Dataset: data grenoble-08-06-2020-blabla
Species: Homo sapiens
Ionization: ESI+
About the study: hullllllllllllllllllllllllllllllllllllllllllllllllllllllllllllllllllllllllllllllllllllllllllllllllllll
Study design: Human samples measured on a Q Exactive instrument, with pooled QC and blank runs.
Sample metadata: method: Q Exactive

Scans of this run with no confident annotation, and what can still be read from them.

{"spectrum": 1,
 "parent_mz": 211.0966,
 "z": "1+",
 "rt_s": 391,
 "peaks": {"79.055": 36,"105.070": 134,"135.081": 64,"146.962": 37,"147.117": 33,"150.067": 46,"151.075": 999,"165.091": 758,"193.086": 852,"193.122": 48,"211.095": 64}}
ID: [M+H]+ of C11H14O4; a weak lead is 3-(3,5-dimethoxyphenyl)propanoic acid, COc1cc(CCC(=O)O)cc(OC)c1 or something close to it. Class: Phenylpropanoic acids.
Assigned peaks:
  211.095 = precursor
  193.086 = C11H13O3+ (loss of H2O)
  165.091 = C10H13O2+ (loss of CH2O2)
  151.075 = C9H11O2+ (loss of C2H4O2)
  135.081 = C9H11O+ (loss of C2H4O3)
  105.070 = C8H9+
Candidates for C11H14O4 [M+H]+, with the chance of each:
  3-(3,5-dimethoxyphenyl)propanoic acid, COc1cc(CCC(=O)O)cc(OC)c1 (0.38)
  something else (0.62)

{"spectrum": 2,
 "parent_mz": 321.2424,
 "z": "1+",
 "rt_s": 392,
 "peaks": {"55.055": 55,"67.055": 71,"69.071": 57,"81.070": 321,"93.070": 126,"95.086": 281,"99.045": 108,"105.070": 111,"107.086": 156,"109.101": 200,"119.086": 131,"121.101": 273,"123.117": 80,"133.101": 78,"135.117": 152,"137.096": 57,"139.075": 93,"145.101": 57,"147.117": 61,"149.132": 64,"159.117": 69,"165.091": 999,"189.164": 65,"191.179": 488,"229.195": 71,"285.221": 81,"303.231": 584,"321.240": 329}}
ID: Likely formula C20H32O3 ([M+H]+, ion C20H33O3+).
Assigned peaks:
  229.195 = C17H25+ (loss of C3H8O3)
  191.179 = C14H23+
  189.164 = C14H21+
  165.091 = C10H13O2+
  159.117 = C12H15+
  149.132 = C11H17+
  147.117 = C11H15+
  145.101 = C11H13+
  139.075 = C8H11O2+
  137.096 = C9H13O+
  135.117 = C10H15+
  133.101 = C10H13+
  123.117 = C9H15+
  121.101 = C9H13+
  119.086 = C9H11+
  109.101 = C8H13+
  107.086 = C8H11+
  105.070 = C8H9+
  99.045 = C5H7O2+
  95.086 = C7H11+
  93.070 = C7H9+
  81.070 = C6H9+
  69.071 = C5H9+
  67.055 = C5H7+
  55.055 = C4H7+

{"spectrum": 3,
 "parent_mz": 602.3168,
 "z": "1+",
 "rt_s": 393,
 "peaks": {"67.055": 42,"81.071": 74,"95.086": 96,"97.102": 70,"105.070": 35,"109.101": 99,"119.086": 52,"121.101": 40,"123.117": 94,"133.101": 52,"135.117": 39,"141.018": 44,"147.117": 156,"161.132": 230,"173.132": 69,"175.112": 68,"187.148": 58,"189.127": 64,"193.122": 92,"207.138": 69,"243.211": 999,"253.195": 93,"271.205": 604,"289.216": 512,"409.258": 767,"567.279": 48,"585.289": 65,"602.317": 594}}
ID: Likely formula C29H44O12 ([M+NH4]+, ion C29H48NO12+).

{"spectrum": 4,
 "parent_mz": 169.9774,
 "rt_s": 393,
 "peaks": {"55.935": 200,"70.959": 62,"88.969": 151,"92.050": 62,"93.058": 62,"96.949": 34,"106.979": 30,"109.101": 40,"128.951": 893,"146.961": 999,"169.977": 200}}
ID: Reads as inorganic or metal-containing ion.

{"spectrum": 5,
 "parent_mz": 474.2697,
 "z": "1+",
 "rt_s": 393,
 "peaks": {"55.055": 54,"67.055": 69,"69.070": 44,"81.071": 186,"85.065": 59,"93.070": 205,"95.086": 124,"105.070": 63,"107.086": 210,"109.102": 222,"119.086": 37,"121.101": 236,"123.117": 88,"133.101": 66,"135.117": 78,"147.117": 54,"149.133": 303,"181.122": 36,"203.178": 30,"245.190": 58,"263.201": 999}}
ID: Likely formula C23H36O9 ([M+NH4]+, ion C23H40NO9+).
Assigned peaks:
  149.133 = C11H17+
  147.117 = C11H15+
  135.117 = C10H15+
  133.101 = C10H13+
  123.117 = C9H15+
  121.101 = C9H13+
  109.102 = C8H13+
  107.086 = C8H11+
  105.070 = C8H9+
  95.086 = C7H11+
  93.070 = C7H9+
  85.065 = C5H9O+
  81.071 = C6H9+
  69.070 = C5H9+
  67.055 = C5H7+
  55.055 = C4H7+

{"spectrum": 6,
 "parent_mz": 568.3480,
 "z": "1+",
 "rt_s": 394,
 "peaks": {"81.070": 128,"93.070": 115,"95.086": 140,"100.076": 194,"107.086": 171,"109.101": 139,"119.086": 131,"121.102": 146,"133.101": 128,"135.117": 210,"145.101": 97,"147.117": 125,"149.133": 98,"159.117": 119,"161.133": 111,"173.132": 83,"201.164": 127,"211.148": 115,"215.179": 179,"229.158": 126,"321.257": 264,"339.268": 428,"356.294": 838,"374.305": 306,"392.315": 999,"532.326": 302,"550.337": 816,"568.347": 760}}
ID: Likely formula C30H49NO9 ([M+H]+, ion C30H50NO9+). Class: Steroids and steroid derivatives.
Assigned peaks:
  568.347 = precursor
  339.268 = C24H35O+
  215.179 = C16H23+
  201.164 = C15H21+
  173.132 = C13H17+
  161.133 = C12H17+
  159.117 = C12H15+
  149.133 = C11H17+
  147.117 = C11H15+
  145.101 = C11H13+
  135.117 = C10H15+
  133.101 = C10H13+
  121.102 = C9H13+
  119.086 = C9H11+
  109.101 = C8H13+
  107.086 = C8H11+
  100.076 = C5H10NO+
  95.086 = C7H11+
  93.070 = C7H9+
  81.070 = C6H9+

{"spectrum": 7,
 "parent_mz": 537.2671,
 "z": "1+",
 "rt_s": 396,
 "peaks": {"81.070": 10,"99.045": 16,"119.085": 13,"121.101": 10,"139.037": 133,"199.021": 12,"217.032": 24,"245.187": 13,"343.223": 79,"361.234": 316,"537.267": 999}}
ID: Likely formula C26H42O10 ([M+Na]+, ion C26H42NaO10+).

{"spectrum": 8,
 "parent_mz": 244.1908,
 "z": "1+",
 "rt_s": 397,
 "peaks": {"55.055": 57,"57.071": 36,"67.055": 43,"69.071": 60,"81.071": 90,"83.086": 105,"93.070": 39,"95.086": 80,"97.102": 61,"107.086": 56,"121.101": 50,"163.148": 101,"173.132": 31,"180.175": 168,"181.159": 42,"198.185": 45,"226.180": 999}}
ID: Likely formula C13H25NO3 ([M+H]+, ion C13H26NO3+).

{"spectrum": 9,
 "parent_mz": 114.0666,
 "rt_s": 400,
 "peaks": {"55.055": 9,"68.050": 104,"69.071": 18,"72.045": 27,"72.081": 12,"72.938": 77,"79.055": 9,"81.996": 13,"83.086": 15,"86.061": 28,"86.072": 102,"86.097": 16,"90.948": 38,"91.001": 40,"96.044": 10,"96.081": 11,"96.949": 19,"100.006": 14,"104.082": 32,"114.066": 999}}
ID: The ion is C4H8N3O+. A better scan would help confirm this.

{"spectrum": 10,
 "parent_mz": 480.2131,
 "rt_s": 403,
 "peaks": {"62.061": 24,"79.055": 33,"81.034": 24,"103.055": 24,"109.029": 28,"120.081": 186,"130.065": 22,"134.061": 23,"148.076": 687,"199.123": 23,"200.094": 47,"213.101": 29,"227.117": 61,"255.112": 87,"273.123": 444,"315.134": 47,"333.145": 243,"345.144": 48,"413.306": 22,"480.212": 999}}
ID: Best ion formula, uncertain: C26H30N3O6+.
Assigned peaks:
  480.212 = precursor
  255.112 = C12H17NO5+•
  148.076 = C9H10NO+
  120.081 = C8H10N+
  109.029 = C6H5O2+
  79.055 = C6H7+

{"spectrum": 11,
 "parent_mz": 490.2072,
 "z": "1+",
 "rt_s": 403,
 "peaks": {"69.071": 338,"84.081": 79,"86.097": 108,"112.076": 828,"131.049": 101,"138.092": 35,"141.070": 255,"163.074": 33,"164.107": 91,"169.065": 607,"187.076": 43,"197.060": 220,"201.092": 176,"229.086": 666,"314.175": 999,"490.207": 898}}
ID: Likely formula C25H31NO9 ([M+H]+, ion C25H32NO9+). Class: Organooxygen compounds.
Assigned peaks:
  490.207 = precursor
  201.092 = C13H13O2+
  197.060 = C13H9O2+
  187.076 = C12H11O2+
  169.065 = C12H9O+
  164.107 = C10H14NO+
  141.070 = C11H9+
  131.049 = C9H7O+
  112.076 = C6H10NO+
  86.097 = C5H12N+
  84.081 = C5H10N+
  69.071 = C5H9+
Candidates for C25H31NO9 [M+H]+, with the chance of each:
  COc1cc(C=CC=CC=CC(=O)N2CCCCC2)ccc1OC1OC(C(=O)O)C(O)C(O)C1O (in silico) (0.15)
  something else (0.85)

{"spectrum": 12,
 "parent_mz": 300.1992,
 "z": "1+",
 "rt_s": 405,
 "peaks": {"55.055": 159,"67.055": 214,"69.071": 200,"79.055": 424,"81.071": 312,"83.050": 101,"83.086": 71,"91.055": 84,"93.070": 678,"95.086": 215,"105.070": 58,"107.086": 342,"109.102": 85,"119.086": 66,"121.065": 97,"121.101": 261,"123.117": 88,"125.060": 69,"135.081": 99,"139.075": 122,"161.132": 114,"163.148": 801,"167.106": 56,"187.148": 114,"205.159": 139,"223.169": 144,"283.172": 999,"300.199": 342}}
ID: The ion is C16H30NO2S+.
Assigned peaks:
  300.199 = precursor
  223.169 = C14H23O2+ (loss of C2H7NS)
  205.159 = C14H21O+ (loss of C2H9NOS)
  187.148 = C14H19+
  167.106 = C10H15O2+
  163.148 = C12H19+
  161.132 = C12H17+
  139.075 = C8H11O2+
  135.081 = C9H11O+
  125.060 = C7H9O2+
  123.117 = C9H15+
  121.101 = C9H13+
  121.065 = C8H9O+
  119.086 = C9H11+
  109.102 = C8H13+
  107.086 = C8H11+
  105.070 = C8H9+
  95.086 = C7H11+
  93.070 = C7H9+
  91.055 = C7H7+
  83.086 = C6H11+
  83.050 = C5H7O+
  81.071 = C6H9+
  79.055 = C6H7+
  69.071 = C5H9+
  67.055 = C5H7+
  55.055 = C4H7+

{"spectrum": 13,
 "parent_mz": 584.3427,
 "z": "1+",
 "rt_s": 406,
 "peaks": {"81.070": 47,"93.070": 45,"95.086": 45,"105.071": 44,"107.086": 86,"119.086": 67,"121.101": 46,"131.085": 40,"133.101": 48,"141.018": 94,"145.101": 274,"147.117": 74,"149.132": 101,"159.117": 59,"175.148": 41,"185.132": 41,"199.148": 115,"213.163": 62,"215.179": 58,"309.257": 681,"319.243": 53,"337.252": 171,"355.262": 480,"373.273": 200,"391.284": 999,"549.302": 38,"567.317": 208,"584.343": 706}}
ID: Likely formula C30H46O10 ([M+NH4]+, ion C30H50NO10+).

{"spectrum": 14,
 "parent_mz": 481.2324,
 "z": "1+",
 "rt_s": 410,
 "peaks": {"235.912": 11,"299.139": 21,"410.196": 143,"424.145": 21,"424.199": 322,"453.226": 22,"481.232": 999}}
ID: Likely formula C26H30N6O2 ([M+Na]+, ion C26H30N6NaO2+). Another ion of the same compound would help confirm this.
Assigned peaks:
  481.232 = precursor
  424.199 = C23H25N6NaO+•
  410.196 = C23H25N5NaO+ (loss of C3H5NO)

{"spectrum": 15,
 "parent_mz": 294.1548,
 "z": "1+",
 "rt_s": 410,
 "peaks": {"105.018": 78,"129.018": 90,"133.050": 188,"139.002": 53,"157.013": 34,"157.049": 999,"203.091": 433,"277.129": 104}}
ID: Likely Triethyl citrate, CCOC(=O)CC(O)(CC(=O)OCC)C(=O)OCC (C12H20O7, [M+NH4]+). Class: Carboxylic acids and derivatives.
Assigned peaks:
  277.129 = C12H21O7+ (loss of NH3)
  157.049 = C7H9O4+
  133.050 = C5H9O4+
  129.018 = C5H5O4+
  105.018 = C3H5O4+
Candidates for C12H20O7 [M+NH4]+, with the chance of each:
  Triethyl citrate, CCOC(=O)CC(O)(CC(=O)OCC)C(=O)OCC (0.87)
  something else (0.13)

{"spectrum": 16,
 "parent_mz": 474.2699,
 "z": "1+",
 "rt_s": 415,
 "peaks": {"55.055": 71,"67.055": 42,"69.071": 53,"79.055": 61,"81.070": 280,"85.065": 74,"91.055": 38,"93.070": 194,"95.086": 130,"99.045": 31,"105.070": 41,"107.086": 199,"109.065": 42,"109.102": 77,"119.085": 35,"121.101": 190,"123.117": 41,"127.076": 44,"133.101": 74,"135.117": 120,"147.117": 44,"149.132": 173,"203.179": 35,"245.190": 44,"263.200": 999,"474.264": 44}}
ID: Likely formula C23H36O9 ([M+NH4]+, ion C23H40NO9+).
Assigned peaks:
  149.132 = C11H17+
  147.117 = C11H15+
  135.117 = C10H15+
  133.101 = C10H13+
  127.076 = C7H11O2+
  123.117 = C9H15+
  121.101 = C9H13+
  109.102 = C8H13+
  109.065 = C7H9O+
  107.086 = C8H11+
  105.070 = C8H9+
  95.086 = C7H11+
  93.070 = C7H9+
  85.065 = C5H9O+
  81.070 = C6H9+
  79.055 = C6H7+
  69.071 = C5H9+
  67.055 = C5H7+
  55.055 = C4H7+

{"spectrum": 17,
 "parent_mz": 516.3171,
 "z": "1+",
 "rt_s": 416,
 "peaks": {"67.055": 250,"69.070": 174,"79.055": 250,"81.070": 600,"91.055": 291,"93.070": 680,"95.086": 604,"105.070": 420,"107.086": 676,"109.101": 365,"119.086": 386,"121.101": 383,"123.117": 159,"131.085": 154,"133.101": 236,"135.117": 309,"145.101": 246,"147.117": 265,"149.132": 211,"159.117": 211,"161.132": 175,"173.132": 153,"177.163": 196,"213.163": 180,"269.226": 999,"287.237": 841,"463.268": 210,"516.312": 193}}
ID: Likely formula C26H42O9 ([M+NH4]+, ion C26H46NO9+).
Assigned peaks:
  177.163 = C13H21+
  173.132 = C13H17+
  161.132 = C12H17+
  159.117 = C12H15+
  149.132 = C11H17+
  147.117 = C11H15+
  145.101 = C11H13+
  135.117 = C10H15+
  133.101 = C10H13+
  131.085 = C10H11+
  123.117 = C9H15+
  121.101 = C9H13+
  119.086 = C9H11+
  109.101 = C8H13+
  107.086 = C8H11+
  105.070 = C8H9+
  95.086 = C7H11+
  93.070 = C7H9+
  91.055 = C7H7+
  81.070 = C6H9+
  79.055 = C6H7+
  69.070 = C5H9+
  67.055 = C5H7+

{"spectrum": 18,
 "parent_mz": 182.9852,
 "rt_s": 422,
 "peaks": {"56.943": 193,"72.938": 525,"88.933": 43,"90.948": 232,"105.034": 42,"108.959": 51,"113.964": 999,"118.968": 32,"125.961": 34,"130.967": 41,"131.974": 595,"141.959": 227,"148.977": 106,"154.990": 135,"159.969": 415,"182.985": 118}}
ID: Reads as inorganic or metal-containing ion.

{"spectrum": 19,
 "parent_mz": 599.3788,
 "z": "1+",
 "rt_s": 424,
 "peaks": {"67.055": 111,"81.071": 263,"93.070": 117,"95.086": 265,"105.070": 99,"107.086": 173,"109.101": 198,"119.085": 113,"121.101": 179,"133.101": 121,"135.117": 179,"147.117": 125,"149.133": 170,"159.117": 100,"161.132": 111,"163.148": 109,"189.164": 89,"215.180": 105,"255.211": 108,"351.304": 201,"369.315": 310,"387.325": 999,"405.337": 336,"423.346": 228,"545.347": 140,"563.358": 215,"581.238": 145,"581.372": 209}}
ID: Likely formula C32H54O10 ([M+H]+, ion C32H55O10+). Class: Steroids and steroid derivatives.
Assigned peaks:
  581.372 = C32H53O9+ (loss of H2O)
  405.337 = C26H45O3+
  215.180 = C16H23+
  189.164 = C14H21+
  161.132 = C12H17+
  159.117 = C12H15+
  149.133 = C11H17+
  147.117 = C11H15+
  135.117 = C10H15+
  133.101 = C10H13+
  121.101 = C9H13+
  119.085 = C9H11+
  109.101 = C8H13+
  107.086 = C8H11+
  105.070 = C8H9+
  95.086 = C7H11+
  93.070 = C7H9+
  81.071 = C6H9+
  67.055 = C5H7+
